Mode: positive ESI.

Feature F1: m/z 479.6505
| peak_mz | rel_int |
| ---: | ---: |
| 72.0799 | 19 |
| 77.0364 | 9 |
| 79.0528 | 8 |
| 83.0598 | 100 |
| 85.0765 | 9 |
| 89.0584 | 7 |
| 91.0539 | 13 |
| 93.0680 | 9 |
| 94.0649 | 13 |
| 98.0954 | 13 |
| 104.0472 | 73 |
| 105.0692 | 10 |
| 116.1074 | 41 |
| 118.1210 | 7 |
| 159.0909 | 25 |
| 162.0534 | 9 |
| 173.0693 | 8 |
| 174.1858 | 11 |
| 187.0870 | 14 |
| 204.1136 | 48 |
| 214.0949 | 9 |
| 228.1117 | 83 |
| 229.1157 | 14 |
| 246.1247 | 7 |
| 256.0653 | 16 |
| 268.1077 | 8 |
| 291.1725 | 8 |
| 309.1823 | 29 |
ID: Fragments with one fitting formula: 174.1858 C10H24NO+, 116.1074 C6H14NO+, 94.0649 C6H8N+, 91.0539 C7H7+, 85.0765 C4H9N2+. Formula: undetermined. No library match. RT 165 s.

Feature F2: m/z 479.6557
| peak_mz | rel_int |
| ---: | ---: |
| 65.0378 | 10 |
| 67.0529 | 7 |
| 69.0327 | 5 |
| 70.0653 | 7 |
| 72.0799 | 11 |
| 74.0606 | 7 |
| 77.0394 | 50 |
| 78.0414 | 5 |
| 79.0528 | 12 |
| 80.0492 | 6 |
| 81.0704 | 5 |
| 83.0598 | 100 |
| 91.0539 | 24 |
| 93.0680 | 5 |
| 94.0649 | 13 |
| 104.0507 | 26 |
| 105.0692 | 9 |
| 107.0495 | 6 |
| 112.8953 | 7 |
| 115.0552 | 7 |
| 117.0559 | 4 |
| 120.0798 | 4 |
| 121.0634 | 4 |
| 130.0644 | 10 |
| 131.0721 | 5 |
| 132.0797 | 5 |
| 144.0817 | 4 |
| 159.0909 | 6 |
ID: Fragments with one fitting formula: 107.0495 C7H7O+, 94.0649 C6H8N+, 91.0539 C7H7+, 81.0704 C6H9+, 80.0492 C5H6N+, 74.0606 C3H8NO+, 70.0653 C4H8N+. Commonly read as 91.0539 (benzyl or tropylium), though other structures fit. Formula: undetermined. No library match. RT 165 s.

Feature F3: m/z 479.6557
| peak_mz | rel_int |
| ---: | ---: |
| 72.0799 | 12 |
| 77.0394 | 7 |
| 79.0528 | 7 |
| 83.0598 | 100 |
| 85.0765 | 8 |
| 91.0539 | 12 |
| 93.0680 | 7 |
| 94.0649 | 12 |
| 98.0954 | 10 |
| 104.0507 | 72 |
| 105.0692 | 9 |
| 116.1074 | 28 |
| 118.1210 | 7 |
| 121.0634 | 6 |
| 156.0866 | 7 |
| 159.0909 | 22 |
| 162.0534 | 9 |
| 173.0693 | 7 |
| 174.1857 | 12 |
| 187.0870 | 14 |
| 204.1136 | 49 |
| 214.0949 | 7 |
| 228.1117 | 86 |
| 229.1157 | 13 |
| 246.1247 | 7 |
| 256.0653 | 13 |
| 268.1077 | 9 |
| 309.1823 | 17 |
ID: Fragments with one fitting formula: 174.1857 C10H24NO+, 116.1074 C6H14NO+, 94.0649 C6H8N+, 91.0539 C7H7+, 85.0765 C4H9N2+. Formula: undetermined. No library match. RT 165 s.

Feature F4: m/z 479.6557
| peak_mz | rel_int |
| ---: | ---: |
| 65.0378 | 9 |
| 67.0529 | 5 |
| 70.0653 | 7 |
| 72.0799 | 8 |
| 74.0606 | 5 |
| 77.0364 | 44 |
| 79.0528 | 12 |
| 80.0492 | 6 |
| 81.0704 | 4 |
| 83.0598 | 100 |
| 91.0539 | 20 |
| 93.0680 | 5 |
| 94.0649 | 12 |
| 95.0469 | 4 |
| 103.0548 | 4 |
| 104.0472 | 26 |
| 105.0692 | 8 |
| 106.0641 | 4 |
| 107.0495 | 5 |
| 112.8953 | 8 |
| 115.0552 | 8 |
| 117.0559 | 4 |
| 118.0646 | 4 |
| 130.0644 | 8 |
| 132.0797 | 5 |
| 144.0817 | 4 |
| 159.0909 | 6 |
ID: Fragments with one fitting formula: 107.0495 C7H7O+, 94.0649 C6H8N+, 91.0539 C7H7+, 80.0492 C5H6N+, 74.0606 C3H8NO+, 70.0653 C4H8N+. Commonly read as 91.0539 (benzyl or tropylium), though other structures fit. Formula: undetermined. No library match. RT 165 s.

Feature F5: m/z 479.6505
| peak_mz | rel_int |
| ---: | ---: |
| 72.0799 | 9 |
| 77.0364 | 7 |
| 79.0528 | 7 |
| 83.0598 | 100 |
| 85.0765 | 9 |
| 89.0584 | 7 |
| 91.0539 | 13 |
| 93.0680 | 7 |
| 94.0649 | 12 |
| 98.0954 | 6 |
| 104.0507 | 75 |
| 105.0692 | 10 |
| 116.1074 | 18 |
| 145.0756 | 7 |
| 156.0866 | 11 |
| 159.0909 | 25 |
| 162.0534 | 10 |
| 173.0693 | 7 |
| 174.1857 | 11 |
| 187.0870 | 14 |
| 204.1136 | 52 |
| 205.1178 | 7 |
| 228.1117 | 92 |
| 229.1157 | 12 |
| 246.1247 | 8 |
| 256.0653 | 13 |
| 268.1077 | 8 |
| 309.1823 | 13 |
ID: Fragments with one fitting formula: 174.1857 C10H24NO+, 116.1074 C6H14NO+, 94.0649 C6H8N+, 91.0539 C7H7+, 85.0765 C4H9N2+. Formula: undetermined. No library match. RT 166 s.

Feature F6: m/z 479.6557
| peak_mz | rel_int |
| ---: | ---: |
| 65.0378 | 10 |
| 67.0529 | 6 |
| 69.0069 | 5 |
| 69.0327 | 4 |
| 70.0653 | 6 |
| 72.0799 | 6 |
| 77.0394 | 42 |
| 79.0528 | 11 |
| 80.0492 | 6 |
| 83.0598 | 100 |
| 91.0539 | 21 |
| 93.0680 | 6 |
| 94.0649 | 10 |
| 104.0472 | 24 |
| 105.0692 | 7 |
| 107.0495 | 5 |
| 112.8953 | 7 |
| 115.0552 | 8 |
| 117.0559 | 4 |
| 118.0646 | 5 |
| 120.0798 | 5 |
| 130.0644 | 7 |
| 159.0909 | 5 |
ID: Fragments with one fitting formula: 94.0649 C6H8N+, 91.0539 C7H7+, 80.0492 C5H6N+, 70.0653 C4H8N+. Commonly read as 91.0539 (benzyl or tropylium), though other structures fit. Formula: undetermined. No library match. RT 166 s.

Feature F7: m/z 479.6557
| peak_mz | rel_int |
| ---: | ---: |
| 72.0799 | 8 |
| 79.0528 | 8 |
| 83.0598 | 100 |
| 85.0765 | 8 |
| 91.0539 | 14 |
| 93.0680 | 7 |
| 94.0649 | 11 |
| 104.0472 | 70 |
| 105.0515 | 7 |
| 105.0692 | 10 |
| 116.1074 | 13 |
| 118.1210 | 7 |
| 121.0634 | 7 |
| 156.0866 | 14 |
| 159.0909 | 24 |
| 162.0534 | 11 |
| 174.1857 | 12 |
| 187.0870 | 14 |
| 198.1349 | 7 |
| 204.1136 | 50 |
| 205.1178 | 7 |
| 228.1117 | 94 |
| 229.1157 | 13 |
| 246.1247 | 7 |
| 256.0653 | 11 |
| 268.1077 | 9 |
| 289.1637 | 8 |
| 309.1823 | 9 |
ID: Fragments with one fitting formula: 174.1857 C10H24NO+, 116.1074 C6H14NO+, 94.0649 C6H8N+, 91.0539 C7H7+, 85.0765 C4H9N2+. Formula: undetermined. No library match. RT 166 s.

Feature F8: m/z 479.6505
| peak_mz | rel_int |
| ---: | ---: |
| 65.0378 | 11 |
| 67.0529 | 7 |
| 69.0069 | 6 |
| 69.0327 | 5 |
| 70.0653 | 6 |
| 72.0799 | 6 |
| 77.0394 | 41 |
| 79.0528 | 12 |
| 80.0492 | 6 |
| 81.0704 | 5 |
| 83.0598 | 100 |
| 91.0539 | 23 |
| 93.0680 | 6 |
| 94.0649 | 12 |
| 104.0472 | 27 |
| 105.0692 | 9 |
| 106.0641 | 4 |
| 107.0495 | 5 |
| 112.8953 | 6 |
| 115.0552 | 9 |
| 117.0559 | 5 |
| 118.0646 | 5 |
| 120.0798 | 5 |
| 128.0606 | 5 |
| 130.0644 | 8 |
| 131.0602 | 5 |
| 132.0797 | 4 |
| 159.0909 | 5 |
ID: Fragments with one fitting formula: 131.0602 C8H7N2+, 94.0649 C6H8N+, 91.0539 C7H7+, 80.0492 C5H6N+, 70.0653 C4H8N+. Commonly read as 91.0539 (benzyl or tropylium), though other structures fit. Formula: undetermined. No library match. RT 167 s.

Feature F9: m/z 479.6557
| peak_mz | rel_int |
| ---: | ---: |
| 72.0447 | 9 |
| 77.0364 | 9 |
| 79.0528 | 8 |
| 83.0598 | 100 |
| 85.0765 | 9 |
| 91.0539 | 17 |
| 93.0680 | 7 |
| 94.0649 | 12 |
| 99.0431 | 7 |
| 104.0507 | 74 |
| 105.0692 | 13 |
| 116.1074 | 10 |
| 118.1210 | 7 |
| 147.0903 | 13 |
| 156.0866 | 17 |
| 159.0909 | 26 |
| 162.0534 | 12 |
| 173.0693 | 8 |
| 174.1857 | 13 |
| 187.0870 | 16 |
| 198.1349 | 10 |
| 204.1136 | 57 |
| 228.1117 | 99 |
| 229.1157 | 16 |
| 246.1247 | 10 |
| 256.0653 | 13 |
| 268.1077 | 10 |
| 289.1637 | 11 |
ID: Fragments with one fitting formula: 174.1857 C10H24NO+, 116.1074 C6H14NO+, 94.0649 C6H8N+, 91.0539 C7H7+, 85.0765 C4H9N2+, 72.0447 C3H6NO+. Commonly read as 91.0539 (benzyl or tropylium), though other structures fit. Formula: undetermined. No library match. RT 167 s.

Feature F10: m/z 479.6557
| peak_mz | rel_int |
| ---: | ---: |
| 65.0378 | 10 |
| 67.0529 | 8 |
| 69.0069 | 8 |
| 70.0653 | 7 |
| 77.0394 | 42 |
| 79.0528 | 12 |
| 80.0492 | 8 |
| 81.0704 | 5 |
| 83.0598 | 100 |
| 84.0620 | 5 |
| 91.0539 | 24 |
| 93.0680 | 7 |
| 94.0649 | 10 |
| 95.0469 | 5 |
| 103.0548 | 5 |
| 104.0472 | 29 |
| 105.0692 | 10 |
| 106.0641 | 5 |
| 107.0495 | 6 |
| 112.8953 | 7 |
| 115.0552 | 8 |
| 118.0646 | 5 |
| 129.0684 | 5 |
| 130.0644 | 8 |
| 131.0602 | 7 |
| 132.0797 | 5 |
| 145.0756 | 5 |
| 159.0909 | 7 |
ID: Fragments with one fitting formula: 131.0602 C8H7N2+, 107.0495 C7H7O+, 103.0548 C8H7+, 94.0649 C6H8N+, 91.0539 C7H7+, 81.0704 C6H9+, 80.0492 C5H6N+, 70.0653 C4H8N+. Commonly read as 91.0539 (benzyl or tropylium), though other structures fit. Formula: undetermined. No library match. RT 167 s.

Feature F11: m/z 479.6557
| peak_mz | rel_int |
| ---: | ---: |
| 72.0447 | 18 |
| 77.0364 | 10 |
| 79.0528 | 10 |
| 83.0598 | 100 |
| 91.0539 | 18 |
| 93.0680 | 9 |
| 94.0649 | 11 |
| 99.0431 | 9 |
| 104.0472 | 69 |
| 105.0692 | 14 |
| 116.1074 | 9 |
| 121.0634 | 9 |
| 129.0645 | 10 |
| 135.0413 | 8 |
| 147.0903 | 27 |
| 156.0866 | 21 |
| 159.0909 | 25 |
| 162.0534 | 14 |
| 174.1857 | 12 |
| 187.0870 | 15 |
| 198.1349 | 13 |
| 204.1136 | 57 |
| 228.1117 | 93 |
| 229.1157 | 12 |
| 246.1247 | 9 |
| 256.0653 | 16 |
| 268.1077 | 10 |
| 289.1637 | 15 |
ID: Fragments with one fitting formula: 174.1857 C10H24NO+, 116.1074 C6H14NO+, 94.0649 C6H8N+, 91.0539 C7H7+, 72.0447 C3H6NO+. Commonly read as 91.0539 (benzyl or tropylium), though other structures fit. Formula: undetermined. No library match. RT 167 s.

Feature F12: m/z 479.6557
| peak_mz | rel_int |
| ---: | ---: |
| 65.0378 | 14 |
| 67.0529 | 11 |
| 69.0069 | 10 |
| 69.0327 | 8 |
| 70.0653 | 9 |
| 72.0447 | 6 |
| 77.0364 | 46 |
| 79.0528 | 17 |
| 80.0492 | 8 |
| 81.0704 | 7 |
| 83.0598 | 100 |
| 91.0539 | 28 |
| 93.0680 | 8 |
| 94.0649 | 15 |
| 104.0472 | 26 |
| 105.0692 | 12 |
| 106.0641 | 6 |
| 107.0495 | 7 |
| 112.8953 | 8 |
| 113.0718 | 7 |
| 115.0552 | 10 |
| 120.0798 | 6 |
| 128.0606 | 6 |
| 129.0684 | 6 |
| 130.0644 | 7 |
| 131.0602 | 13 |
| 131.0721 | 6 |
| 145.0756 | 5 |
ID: Fragments with one fitting formula: 131.0602 C8H7N2+, 107.0495 C7H7O+, 94.0649 C6H8N+, 91.0539 C7H7+, 81.0704 C6H9+, 80.0492 C5H6N+, 72.0447 C3H6NO+, 70.0653 C4H8N+. Commonly read as 91.0539 (benzyl or tropylium), though other structures fit. Formula: undetermined. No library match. RT 168 s.

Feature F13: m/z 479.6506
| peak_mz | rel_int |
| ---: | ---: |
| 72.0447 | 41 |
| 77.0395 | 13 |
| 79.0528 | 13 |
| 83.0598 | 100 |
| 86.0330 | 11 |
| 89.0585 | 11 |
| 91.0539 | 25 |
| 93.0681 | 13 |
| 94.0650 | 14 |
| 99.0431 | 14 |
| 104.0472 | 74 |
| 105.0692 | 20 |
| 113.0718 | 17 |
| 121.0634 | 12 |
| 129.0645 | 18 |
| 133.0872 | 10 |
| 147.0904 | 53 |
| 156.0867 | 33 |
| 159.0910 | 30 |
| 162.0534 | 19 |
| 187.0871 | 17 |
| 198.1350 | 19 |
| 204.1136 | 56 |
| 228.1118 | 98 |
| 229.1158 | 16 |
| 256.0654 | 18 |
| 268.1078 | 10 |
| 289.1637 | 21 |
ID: Fragments with one fitting formula: 94.0650 C6H8N+, 91.0539 C7H7+, 72.0447 C3H6NO+. Commonly read as 91.0539 (benzyl or tropylium), though other structures fit. Formula: undetermined. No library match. RT 168 s.

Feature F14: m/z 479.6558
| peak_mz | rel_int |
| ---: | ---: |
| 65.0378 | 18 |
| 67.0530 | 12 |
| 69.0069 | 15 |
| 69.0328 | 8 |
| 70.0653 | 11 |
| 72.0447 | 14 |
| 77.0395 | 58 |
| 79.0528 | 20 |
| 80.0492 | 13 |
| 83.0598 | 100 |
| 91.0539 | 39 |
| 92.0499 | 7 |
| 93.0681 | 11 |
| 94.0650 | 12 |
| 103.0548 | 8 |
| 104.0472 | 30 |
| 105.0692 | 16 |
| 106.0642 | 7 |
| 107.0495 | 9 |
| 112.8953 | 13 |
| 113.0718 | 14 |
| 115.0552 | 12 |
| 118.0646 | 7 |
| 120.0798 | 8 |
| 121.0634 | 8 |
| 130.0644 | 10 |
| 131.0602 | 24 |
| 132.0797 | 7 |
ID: Fragments with one fitting formula: 131.0602 C8H7N2+, 107.0495 C7H7O+, 103.0548 C8H7+, 94.0650 C6H8N+, 92.0499 C6H6N+, 91.0539 C7H7+, 80.0492 C5H6N+, 72.0447 C3H6NO+, 70.0653 C4H8N+. Commonly read as 91.0539 (benzyl or tropylium), though other structures fit. Formula: undetermined. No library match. RT 168 s.

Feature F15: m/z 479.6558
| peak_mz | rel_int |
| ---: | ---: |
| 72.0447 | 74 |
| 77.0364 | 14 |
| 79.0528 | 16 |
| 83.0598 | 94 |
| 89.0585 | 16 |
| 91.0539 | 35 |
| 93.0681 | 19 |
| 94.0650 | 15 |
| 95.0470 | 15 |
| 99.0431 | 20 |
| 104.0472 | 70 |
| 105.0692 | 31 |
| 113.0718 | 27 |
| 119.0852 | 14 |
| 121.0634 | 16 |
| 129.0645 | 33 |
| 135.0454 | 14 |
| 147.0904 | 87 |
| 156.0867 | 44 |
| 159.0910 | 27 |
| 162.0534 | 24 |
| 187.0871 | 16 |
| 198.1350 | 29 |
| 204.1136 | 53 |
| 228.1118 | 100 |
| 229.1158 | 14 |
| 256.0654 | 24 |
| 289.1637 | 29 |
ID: Fragments with one fitting formula: 119.0852 C9H11+, 94.0650 C6H8N+, 91.0539 C7H7+, 72.0447 C3H6NO+. Commonly read as 91.0539 (benzyl or tropylium), though other structures fit. Formula: undetermined. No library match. RT 168 s.

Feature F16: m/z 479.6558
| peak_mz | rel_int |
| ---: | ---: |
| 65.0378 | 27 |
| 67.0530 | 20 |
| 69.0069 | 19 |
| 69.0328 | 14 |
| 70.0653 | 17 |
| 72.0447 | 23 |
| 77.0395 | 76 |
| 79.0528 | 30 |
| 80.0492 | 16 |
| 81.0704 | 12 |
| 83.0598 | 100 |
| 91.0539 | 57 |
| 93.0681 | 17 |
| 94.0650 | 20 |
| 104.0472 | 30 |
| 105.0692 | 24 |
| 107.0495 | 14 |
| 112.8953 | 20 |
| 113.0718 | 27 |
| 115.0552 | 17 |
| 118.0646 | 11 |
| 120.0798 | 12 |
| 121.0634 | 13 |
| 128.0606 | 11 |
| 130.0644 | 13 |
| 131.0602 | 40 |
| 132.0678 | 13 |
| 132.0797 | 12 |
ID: Fragments with one fitting formula: 131.0602 C8H7N2+, 107.0495 C7H7O+, 94.0650 C6H8N+, 91.0539 C7H7+, 80.0492 C5H6N+, 72.0447 C3H6NO+, 70.0653 C4H8N+. Commonly read as 91.0539 (benzyl or tropylium), 70.0653 (proline immonium), though other structures fit. Formula: undetermined. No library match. RT 169 s.

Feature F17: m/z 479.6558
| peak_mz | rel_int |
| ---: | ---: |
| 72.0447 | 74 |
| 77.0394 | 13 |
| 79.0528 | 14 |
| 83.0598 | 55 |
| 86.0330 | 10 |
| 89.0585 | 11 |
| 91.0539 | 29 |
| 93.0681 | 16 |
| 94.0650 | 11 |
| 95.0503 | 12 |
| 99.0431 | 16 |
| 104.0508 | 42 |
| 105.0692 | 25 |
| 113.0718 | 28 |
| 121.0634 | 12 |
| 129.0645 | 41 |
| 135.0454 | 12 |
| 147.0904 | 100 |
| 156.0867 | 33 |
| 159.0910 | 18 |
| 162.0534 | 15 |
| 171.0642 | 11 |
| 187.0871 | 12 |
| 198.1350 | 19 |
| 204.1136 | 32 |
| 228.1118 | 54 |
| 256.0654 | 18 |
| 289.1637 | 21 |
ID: Fragments with one fitting formula: 94.0650 C6H8N+, 91.0539 C7H7+, 72.0447 C3H6NO+. Commonly read as 91.0539 (benzyl or tropylium), though other structures fit. Formula: undetermined. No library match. RT 169 s.

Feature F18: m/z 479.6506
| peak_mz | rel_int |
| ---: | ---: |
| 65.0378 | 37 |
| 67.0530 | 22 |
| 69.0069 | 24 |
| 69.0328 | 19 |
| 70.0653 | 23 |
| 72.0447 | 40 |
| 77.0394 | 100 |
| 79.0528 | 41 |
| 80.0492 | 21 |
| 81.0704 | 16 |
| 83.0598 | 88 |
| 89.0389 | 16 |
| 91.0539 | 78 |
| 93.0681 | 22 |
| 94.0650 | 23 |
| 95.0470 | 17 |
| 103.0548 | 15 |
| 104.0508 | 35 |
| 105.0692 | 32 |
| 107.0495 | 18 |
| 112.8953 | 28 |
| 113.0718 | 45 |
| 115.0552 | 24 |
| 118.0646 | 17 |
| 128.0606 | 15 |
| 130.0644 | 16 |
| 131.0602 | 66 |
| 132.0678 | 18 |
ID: Fragments with one fitting formula: 131.0602 C8H7N2+, 107.0495 C7H7O+, 103.0548 C8H7+, 94.0650 C6H8N+, 91.0539 C7H7+, 89.0389 C7H5+, 80.0492 C5H6N+, 72.0447 C3H6NO+, 70.0653 C4H8N+. Commonly read as 91.0539 (benzyl or tropylium), 70.0653 (proline immonium), though other structures fit. Formula: undetermined. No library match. RT 169 s.

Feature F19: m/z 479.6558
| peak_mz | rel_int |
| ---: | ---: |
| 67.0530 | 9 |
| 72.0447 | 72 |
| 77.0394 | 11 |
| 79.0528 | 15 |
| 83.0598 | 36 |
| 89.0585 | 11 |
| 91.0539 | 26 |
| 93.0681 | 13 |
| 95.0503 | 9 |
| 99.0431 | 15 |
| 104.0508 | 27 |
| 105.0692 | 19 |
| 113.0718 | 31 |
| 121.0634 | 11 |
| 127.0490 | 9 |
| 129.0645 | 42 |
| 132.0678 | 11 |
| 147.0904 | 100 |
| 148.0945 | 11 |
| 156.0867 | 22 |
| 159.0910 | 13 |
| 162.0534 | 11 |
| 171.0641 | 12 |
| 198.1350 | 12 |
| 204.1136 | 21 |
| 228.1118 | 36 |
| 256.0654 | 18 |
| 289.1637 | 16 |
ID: Fragments with one fitting formula: 91.0539 C7H7+, 72.0447 C3H6NO+. Commonly read as 91.0539 (benzyl or tropylium), though other structures fit. Formula: undetermined. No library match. RT 169 s.

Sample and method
Species named by the depositors: Water
Sample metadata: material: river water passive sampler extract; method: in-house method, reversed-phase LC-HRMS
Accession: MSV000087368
